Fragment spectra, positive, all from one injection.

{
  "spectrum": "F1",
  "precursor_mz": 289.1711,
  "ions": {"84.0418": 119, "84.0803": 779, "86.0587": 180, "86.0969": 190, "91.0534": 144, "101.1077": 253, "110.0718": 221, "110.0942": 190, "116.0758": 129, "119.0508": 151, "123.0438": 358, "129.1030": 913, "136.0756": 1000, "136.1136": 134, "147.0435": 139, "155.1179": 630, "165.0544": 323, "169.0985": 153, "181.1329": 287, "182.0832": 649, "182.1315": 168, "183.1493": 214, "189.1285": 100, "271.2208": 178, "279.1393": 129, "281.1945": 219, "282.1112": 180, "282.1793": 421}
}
Fragments with one fitting formula: 155.1179 C8H15N2O+, 101.1077 C5H13N2+, 91.0534 C7H7+, 86.0969 C5H12N+, 84.0803 C5H10N+. Commonly read as 86.0969 (leucine or isoleucine immonium), 84.0803 (lysine or pipecolate immonium), though other structures fit. Eluted at 1.5 min.

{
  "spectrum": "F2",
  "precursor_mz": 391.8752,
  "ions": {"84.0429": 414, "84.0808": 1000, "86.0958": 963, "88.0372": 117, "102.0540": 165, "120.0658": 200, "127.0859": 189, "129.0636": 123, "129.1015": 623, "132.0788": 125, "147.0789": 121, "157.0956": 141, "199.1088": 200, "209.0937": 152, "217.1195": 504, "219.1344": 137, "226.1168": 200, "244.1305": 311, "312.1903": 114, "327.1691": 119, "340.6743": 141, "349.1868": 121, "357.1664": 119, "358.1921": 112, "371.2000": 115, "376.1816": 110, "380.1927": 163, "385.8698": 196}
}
Fragments with one fitting formula: 120.0658 C4H10NO3+, 102.0540 C4H8NO2+, 86.0958 C5H12N+, 84.0808 C5H10N+. Commonly read as 86.0958 (leucine or isoleucine immonium), 84.0808 (lysine or pipecolate immonium), though other structures fit. Eluted at 1.5 min.

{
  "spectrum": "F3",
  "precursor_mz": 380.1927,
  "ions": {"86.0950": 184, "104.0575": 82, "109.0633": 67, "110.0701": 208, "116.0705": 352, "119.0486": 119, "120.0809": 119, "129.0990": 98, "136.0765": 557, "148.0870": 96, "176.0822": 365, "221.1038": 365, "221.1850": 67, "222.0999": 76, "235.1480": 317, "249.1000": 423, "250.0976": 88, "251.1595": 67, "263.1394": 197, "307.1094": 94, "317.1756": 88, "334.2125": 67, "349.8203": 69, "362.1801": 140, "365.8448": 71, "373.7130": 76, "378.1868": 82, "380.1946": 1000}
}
Precursor loses H2O to 362.1801. Fragments with one fitting formula: 120.0809 C8H10N+, 116.0705 C5H10NO2+. Commonly read as 120.0809 (phenylalanine immonium), though other structures fit. Eluted at 1.8 min.

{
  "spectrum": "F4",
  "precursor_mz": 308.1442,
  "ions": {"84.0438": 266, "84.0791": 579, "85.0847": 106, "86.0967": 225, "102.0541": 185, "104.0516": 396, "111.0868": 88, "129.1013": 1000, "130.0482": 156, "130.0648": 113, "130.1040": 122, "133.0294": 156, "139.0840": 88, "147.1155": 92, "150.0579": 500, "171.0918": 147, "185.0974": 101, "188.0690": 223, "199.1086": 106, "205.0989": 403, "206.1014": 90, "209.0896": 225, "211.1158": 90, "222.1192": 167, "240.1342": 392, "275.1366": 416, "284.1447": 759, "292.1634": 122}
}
Fragments with one fitting formula: 130.0648 C9H8N+, 102.0541 C4H8NO2+, 86.0967 C5H12N+, 84.0438 C4H6NO+. Commonly read as 86.0967 (leucine or isoleucine immonium), 84.0438 (glutamate or glutamine fragment), though other structures fit. Eluted at 1.5 min.

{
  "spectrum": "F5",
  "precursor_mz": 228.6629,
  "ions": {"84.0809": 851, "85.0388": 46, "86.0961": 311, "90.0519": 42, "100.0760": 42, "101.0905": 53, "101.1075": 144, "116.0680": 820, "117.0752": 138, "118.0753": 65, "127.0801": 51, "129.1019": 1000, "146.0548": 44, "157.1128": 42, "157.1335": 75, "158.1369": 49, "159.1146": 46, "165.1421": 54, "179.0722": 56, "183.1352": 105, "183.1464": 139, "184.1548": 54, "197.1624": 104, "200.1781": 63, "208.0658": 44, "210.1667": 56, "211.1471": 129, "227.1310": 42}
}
No confident match or formula. Eluted at 1.5 min.

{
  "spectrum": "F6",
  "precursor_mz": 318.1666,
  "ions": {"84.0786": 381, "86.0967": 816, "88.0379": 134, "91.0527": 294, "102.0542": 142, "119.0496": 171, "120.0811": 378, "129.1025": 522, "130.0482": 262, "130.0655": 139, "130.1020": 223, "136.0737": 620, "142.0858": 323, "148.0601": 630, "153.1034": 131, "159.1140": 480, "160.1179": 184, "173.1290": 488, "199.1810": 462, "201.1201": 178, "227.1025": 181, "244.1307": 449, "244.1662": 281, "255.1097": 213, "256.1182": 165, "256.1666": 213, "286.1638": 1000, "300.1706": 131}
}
Tentative composition C13H24N3O6+. This scan alone may not settle the call. Eluted at 1.8 min.

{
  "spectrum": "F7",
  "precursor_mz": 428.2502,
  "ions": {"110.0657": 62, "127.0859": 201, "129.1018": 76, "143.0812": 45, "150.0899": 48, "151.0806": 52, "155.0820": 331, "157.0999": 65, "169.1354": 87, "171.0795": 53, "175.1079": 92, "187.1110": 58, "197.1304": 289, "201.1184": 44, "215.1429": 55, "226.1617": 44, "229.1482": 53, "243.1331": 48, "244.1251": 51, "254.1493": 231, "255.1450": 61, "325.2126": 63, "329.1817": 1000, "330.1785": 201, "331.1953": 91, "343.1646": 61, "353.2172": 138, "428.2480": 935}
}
Likely CC(C)C(N)C(=O)N1CCCC1C(=O)NCC(=O)NC(C(=O)NCC(=O)O)C(C)C or a close isomer (C19H33N5O6, [M+H]+). Confidence 0.73. Eluted at 1.7 min.
Ranked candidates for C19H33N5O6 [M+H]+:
CC(C)C(N)C(=O)N1CCCC1C(=O)NCC(=O)NC(C(=O)NCC(=O)O)C(C)C 0.73
not listed 0.27
Assigned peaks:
127.0859 C6H11N2O+
143.0812 C6H11N2O2+
155.0820 C7H11N2O2+
157.0999 C12H13+
171.0795 C12H11O+
175.1079 C7H15N2O3+
187.1110 C13H15O+
215.1429 C15H19O+
243.1331 C11H19N2O4+ (loss of C8H15N3O2)
244.1251 C5H18N5O6+ (loss of C14H16)
254.1493 C12H20N3O3+ (loss of C7H14N2O3)
255.1450 C11H19N4O3+ (loss of C8H15NO3)
325.2126 C17H29N2O4+ (loss of C2H5N3O2)
329.1817 C14H25N4O5+ (loss of C5H9NO)
330.1785 C15H26N2O6+•
331.1953 C14H27N4O5+ (loss of C5H7NO)
353.2172 C17H29N4O4+ (loss of C2H5NO2)
428.2480 C19H34N5O6+ precursor

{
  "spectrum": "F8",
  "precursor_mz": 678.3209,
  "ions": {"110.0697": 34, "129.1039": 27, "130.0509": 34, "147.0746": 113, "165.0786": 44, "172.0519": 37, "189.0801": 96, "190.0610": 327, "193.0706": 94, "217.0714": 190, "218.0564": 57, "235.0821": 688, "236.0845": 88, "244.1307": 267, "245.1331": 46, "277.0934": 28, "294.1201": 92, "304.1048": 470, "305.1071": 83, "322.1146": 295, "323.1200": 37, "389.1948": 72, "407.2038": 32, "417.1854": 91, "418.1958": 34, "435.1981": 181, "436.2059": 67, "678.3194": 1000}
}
Tentative composition C29H44N9O10+. Confidence 0.84. Eluted at 1.5 min.
Assigned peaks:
190.0610 C9H8N3O2+
217.0714 C10H9N4O2+
235.0821 C10H11N4O3+
244.1307 C11H14N7+
304.1048 C14H10N9+
418.1958 C21H28N3O6+
678.3194 C29H44N9O10+ precursor

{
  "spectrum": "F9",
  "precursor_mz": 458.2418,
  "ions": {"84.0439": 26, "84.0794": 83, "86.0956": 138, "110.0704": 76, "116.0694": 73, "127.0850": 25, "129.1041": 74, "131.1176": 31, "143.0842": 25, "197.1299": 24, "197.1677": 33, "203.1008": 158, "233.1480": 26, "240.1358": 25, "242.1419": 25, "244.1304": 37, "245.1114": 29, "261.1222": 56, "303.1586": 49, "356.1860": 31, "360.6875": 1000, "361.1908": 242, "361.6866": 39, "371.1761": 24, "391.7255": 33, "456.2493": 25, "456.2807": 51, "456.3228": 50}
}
Fragments with one fitting formula: 110.0704 C5H8N3+, 86.0956 C5H12N+. Eluted at 1.6 min.

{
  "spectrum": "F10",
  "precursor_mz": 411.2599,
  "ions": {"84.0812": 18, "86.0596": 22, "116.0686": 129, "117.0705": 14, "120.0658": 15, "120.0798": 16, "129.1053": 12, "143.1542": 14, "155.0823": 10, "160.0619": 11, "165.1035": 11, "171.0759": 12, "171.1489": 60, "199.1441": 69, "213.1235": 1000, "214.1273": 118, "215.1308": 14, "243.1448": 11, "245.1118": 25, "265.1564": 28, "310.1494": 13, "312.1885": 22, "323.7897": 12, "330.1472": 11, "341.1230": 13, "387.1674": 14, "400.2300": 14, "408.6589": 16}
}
Likely CC(C)C(N)C(=O)NC(C(=O)N1CCCC1C(=O)N1CCCC1C(=O)O)C(C)C or a close isomer (C20H34N4O5, [M+H]+). Confidence 0.77. Eluted at 1.7 min.
Ranked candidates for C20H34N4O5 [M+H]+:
CC(C)C(N)C(=O)NC(C(=O)N1CCCC1C(=O)N1CCCC1C(=O)O)C(C)C 0.77
not listed 0.23
Assigned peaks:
171.1489 C9H19N2O+
199.1441 C10H19N2O2+
213.1235 C10H17N2O3+ (loss of C10H18N2O2)

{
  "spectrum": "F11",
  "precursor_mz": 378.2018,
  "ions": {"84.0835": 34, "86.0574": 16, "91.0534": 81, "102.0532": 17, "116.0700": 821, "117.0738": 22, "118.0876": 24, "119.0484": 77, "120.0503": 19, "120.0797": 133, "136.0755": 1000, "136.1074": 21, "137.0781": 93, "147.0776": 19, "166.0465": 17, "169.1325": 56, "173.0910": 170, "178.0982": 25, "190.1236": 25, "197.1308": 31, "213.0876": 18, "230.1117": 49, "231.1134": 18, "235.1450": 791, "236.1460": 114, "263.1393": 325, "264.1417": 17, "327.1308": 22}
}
[M+H]+ of C19H27N3O5; a weak lead is Tyr-Val-Pro, CC(C)C(NC(=O)C(N)Cc1ccc(O)cc1)C(=O)N1CCCC1C(=O)O or something close to it. Confidence 0.68. Eluted at 1.5 min.
Ranked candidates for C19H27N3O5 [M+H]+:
Tyr-Val-Pro, CC(C)C(NC(=O)C(N)Cc1ccc(O)cc1)C(=O)N1CCCC1C(=O)O 0.68
Val-Tyr-Pro, CC(C)C(N)C(=O)NC(Cc1ccc(O)cc1)C(=O)N1CCCC1C(=O)O 0.12
not listed 0.20
Assigned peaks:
91.0534 C7H7+
116.0700 C5H10NO2+
119.0484 C8H7O+
120.0797 C8H10N+
136.0755 C8H10NO+
169.1325 C9H17N2O+
173.0910 C7H13N2O3+
263.1393 C14H19N2O3+ (loss of C5H9NO2)

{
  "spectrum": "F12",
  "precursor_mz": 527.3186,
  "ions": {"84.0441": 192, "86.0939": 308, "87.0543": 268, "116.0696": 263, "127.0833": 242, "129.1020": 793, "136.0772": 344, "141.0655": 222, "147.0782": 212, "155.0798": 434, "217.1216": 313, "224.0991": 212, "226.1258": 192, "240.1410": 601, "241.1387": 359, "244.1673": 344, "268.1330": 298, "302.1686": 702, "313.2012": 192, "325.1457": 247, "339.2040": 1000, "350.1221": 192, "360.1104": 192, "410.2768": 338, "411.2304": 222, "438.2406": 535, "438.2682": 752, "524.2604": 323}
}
Fragments with one fitting formula: 141.0655 C6H9N2O2+, 116.0696 C5H10NO2+, 87.0543 C3H7N2O+, 84.0441 C4H6NO+. Commonly read as 84.0441 (glutamate or glutamine fragment), though other structures fit. Eluted at 1.8 min.

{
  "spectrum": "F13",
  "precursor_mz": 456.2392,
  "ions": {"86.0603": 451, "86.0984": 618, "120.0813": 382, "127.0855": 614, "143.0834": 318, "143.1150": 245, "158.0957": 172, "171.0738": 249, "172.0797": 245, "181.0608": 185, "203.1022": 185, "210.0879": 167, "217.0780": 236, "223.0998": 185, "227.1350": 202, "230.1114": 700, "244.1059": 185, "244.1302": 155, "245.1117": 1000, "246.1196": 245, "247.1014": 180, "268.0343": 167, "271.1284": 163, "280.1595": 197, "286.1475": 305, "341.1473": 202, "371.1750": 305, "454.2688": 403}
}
Fragments with one fitting formula: 158.0957 C11H12N+, 86.0603 C4H8NO+. Eluted at 1.8 min.

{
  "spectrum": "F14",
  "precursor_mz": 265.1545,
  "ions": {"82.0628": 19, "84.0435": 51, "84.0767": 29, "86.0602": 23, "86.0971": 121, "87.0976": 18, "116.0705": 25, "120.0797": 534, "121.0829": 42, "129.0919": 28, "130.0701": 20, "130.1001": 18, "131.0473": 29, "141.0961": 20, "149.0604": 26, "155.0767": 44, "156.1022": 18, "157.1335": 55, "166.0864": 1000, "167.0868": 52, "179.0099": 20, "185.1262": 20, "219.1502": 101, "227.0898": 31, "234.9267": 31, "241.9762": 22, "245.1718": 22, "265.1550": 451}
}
C14H21N2O3+; most likely C14H20N2O3 as [M+H]+. No structure assigned. This scan alone may not settle the call. Confidence 0.89. Eluted at 1.7 min.
Ranked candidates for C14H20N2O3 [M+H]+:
2-(5-aminopentanoylamino)-3-phenylpropanoic acid, NCCCCC(=O)NC(Cc1ccccc1)C(=O)O 0.18
Valylphenylalanine, CC(C)C(N)C(=O)NC(Cc1ccccc1)C(=O)O 0.04
not listed 0.78
Assigned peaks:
84.0435 C4H6NO+ (loss of C10H15NO2)
86.0971 C5H12N+ (loss of C9H9NO3)
120.0797 C8H10N+ (loss of C6H11NO3)
157.1335 C8H17N2O+ (loss of C6H4O2)
166.0864 C9H12NO2+ (loss of C5H9NO)
265.1550 C14H21N2O3+ precursor

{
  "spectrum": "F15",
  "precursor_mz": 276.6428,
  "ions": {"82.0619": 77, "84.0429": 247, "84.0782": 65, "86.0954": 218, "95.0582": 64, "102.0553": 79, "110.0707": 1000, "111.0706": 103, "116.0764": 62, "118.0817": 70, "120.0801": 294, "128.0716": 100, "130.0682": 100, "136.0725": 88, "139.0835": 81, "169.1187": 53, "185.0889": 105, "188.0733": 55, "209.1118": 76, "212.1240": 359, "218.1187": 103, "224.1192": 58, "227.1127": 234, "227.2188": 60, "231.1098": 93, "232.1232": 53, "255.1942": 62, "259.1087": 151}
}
No confident match or formula. Eluted at 1.6 min.

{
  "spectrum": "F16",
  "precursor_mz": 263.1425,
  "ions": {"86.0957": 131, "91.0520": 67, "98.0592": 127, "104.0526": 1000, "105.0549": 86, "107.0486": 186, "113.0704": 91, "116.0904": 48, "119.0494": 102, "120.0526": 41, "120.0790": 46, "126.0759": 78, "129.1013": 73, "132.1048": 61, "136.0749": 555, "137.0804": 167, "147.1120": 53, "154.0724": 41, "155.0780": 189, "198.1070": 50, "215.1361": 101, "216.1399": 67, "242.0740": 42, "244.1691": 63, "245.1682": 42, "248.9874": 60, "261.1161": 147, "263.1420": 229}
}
Tentative composition C11H23N2O3S+. Confidence 0.57. Eluted at 1.5 min.
Ranked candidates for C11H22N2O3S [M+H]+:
methionylisoleucine, CCC(C)C(NC(=O)C(N)CCSC)C(=O)O 0.30
not listed 0.70
Assigned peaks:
86.0957 C5H12N+ (loss of C6H11NO3S)
98.0592 C5H8NO+ (loss of C6H15NO2S)
104.0526 C4H10NS+ (loss of C7H13NO3)
107.0486 C7H7O+ (loss of C4H16N2O2S)
113.0704 C5H9N2O+ (loss of C6H14O2S)
119.0494 C8H7O+ (loss of C3H16N2O2S)
136.0749 C8H10NO+ (loss of C3H13NO2S)
147.1120 C6H15N2O2+ (loss of C5H8OS)
263.1420 C11H23N2O3S+ precursor

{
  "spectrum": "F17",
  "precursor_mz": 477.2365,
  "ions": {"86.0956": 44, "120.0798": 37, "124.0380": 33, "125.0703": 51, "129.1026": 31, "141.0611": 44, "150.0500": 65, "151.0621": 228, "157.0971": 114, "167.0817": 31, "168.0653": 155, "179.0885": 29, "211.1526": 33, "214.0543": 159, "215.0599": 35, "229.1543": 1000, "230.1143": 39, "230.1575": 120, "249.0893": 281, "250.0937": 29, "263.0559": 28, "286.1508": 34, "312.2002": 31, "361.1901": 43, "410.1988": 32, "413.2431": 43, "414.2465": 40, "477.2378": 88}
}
C20H37N4O7S+; most likely C20H36N4O7S as [M+H]+. No structure assigned. Confidence 0.88. Eluted at 1.6 min.
Ranked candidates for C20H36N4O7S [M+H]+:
CCC(C)C(NC(=O)C1CCCN1C(=O)C(CCS(C)=O)NC(=O)C(N)C(C)O)C(=O)O (in silico) 0.08
CC(C)CC(NC(=O)C1CCCN1C(=O)C(CCS(C)=O)NC(=O)C(N)C(C)O)C(=O)O (in silico) 0.03
not listed 0.89
Assigned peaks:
86.0956 C5H12N+
125.0703 C6H9N2O+
150.0500 C3H8N3O4+
151.0621 C8H9NO2+•
157.0971 C7H13N2O2+
168.0653 C8H10NO3+
229.1543 C11H21N2O3+
361.1901 C15H29N4O4S+ (loss of C5H8O3)
477.2378 C20H37N4O7S+ precursor

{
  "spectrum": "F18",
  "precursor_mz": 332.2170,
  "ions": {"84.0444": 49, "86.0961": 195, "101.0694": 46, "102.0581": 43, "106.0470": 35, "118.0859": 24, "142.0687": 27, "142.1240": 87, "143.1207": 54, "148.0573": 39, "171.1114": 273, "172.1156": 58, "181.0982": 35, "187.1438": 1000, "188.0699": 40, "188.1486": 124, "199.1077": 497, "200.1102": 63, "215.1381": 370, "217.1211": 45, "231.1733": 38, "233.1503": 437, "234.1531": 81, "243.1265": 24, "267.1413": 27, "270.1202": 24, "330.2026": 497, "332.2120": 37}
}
Tentative composition C15H30N3O5+. This scan alone may not settle the call. Confidence 0.67. Eluted at 1.6 min.
Assigned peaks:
84.0444 C4H6NO+
86.0961 C5H12N+
171.1114 C8H15N2O2+ (loss of C7H15NO3)
187.1438 C9H19N2O2+ (loss of C6H11NO3)
199.1077 C9H15N2O3+ (loss of C6H15NO2)
215.1381 C10H19N2O3+ (loss of C5H11NO2)
217.1211 C14H17O2+ (loss of CH13N3O3)

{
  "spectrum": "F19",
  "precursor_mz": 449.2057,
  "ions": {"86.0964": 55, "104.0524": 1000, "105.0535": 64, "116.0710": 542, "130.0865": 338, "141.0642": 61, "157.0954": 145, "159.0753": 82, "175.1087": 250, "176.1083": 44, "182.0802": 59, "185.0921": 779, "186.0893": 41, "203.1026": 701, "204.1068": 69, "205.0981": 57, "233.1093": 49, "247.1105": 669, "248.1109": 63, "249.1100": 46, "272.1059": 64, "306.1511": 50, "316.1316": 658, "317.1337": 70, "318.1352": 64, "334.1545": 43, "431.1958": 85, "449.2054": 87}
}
Likely CSCCC(NC(=O)C(NC(=O)C(N)C(C)O)C(C)O)C(=O)N1CCCC1C(=O)O or a close isomer (C18H32N4O7S, [M+H]+). Likely class: Carboxylic acids and derivatives. Confidence 0.77. Eluted at 1.6 min.
Ranked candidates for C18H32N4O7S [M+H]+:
CSCCC(NC(=O)C(NC(=O)C(N)C(C)O)C(C)O)C(=O)N1CCCC1C(=O)O 0.77
not listed 0.23
Assigned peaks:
86.0964 C5H12N+
104.0524 C4H10NS+
116.0710 C5H10NO2+
130.0865 C6H12NO2+
159.0753 C6H11N2O3+
182.0802 C9H12NO3+
185.0921 C8H13N2O3+
203.1026 C8H15N2O4+
233.1093 C13H17N2S+
247.1105 C10H19N2O3S+
272.1059 C11H18N3O3S+ (loss of C7H15NO4)
306.1511 C17H24NO2S+ (loss of CH9N3O5)
316.1316 C13H22N3O4S+ (loss of C5H11NO3)
431.1958 C18H31N4O6S+ (loss of H2O)
449.2054 C18H33N4O7S+ precursor

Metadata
Instrument: maXis
Method: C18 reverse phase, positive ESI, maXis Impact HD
Run type: blank
Study: HMP cultures full set
